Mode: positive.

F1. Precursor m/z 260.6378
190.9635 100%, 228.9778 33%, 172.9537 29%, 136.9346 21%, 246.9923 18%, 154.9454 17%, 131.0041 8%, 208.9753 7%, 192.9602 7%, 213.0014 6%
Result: Likely inorganic or metal-containing ion. Retention 374 s.

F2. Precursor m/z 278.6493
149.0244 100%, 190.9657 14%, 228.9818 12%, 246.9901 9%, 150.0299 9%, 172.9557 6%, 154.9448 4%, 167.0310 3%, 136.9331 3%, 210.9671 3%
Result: Likely inorganic or metal-containing ion. This scan alone may not settle the call. Retention 382 s.

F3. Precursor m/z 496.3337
184.0743 100%, 104.1118 25%, 355.3182 20% C22H43O3+, 496.3364 9% C24H51NO7P+ precursor, 125.0072 9%, 109.1052 8%, 140.0676 7%, 185.0728 6%, 294.3145 6% C20H40N+, 356.3083 5%
Result: Best ion formula, uncertain: C24H51NO7P+. This scan alone may not settle the call. Retention 389 s.

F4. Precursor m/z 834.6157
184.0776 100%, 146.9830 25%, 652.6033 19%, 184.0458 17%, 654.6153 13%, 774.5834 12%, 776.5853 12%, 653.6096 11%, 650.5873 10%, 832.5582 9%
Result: Best ion formula, uncertain: C47H90KNO6P+. This ion alone may not settle the call. Retention 517 s.

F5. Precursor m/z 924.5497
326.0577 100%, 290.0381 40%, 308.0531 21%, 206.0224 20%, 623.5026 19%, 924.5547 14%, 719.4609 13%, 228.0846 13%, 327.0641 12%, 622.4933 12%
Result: Ion C47H84NNaO13P+, likely [M+Na]+ of C47H84NO13P; structure open. Class: Glycerophospholipids. This ion alone may not settle the call. Retention 518 s.

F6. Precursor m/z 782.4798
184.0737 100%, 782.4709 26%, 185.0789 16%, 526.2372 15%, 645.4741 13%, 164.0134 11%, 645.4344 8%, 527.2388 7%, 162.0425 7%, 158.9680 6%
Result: Best ion formula, uncertain: C43H70NNaO8P+. This ion alone may not settle the call. Retention 540 s.

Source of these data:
Source given for the study: animalia
Mass spectrometer: maXis
Preparation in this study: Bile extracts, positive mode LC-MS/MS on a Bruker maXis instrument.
Material: bile
Method: positive mode LC-MS/MS, maXis
Study: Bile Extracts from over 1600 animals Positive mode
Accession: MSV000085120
